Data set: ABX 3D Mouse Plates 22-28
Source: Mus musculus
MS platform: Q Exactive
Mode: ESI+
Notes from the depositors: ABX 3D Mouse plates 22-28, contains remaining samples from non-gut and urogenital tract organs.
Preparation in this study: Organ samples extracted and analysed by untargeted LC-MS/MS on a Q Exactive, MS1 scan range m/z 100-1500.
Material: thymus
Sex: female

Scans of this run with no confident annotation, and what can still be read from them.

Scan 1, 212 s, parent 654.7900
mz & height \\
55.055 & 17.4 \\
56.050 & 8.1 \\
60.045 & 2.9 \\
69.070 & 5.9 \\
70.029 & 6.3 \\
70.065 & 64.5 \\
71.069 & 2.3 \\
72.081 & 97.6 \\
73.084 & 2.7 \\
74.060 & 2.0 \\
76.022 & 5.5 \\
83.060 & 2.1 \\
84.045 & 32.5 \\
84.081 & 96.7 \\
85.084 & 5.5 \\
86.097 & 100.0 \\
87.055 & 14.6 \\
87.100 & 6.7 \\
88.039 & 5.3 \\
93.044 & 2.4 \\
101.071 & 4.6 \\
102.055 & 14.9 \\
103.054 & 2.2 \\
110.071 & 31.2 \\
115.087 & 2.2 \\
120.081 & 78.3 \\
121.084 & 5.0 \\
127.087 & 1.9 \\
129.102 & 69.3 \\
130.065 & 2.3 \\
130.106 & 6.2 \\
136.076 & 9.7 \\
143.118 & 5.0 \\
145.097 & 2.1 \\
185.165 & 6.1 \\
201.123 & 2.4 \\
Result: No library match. No confident formula. Small ions: 136.076 C8H10NO+, 129.102 C6H13N2O+, 120.081 C8H10N+, 110.071 C5H8N3+, 102.055 C4H8NO2+, 88.039 C3H6NO2+, 87.055 C3H7N2O+, 86.097 C5H12N+, 84.081 C5H10N+, 84.045 C4H6NO+, 72.081 C4H10N+, 70.065 C4H8N+, 70.029 C3H4NO+, 69.070 C5H9+, 56.050 C3H6N+, 55.055 C4H7+. Possible markers: 120.081 (phenylalanine immonium), 110.071 (histidine immonium), 86.097 (leucine or isoleucine immonium).

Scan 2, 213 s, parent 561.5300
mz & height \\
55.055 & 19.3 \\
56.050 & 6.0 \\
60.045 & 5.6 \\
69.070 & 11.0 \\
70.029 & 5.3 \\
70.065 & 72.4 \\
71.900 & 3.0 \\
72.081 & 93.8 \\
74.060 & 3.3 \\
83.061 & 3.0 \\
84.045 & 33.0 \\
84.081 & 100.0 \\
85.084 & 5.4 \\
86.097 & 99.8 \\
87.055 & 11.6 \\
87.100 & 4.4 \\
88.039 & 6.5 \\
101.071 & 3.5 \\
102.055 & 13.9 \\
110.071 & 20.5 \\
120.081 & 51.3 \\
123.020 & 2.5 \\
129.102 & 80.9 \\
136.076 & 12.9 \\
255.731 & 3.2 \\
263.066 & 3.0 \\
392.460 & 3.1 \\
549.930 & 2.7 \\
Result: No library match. No confident formula. Small ions: 136.076 C8H10NO+, 129.102 C6H13N2O+, 120.081 C8H10N+, 110.071 C5H8N3+, 102.055 C4H8NO2+, 88.039 C3H6NO2+, 87.055 C3H7N2O+, 86.097 C5H12N+, 84.081 C5H10N+, 84.045 C4H6NO+, 72.081 C4H10N+, 70.065 C4H8N+, 70.029 C3H4NO+, 69.070 C5H9+, 60.045 C2H6NO+, 56.050 C3H6N+, 55.055 C4H7+. Possible markers: 120.081 (phenylalanine immonium), 110.071 (histidine immonium), 86.097 (leucine or isoleucine immonium).

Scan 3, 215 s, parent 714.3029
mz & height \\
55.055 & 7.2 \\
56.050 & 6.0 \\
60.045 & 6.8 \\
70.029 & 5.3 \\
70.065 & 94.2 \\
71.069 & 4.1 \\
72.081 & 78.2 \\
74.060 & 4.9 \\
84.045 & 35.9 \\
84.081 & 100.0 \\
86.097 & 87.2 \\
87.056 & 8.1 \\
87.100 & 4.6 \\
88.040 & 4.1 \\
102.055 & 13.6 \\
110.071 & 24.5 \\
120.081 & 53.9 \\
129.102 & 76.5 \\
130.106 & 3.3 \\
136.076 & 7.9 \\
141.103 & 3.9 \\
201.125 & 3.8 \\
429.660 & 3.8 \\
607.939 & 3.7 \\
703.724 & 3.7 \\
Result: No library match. No confident formula. Small ions: 136.076 C8H10NO+, 129.102 C6H13N2O+, 120.081 C8H10N+, 110.071 C5H8N3+, 102.055 C4H8NO2+, 87.056 C3H7N2O+, 86.097 C5H12N+, 84.081 C5H10N+, 84.045 C4H6NO+, 72.081 C4H10N+, 70.065 C4H8N+, 70.029 C3H4NO+, 60.045 C2H6NO+, 56.050 C3H6N+, 55.055 C4H7+. Possible markers: 120.081 (phenylalanine immonium), 110.071 (histidine immonium), 86.097 (leucine or isoleucine immonium).
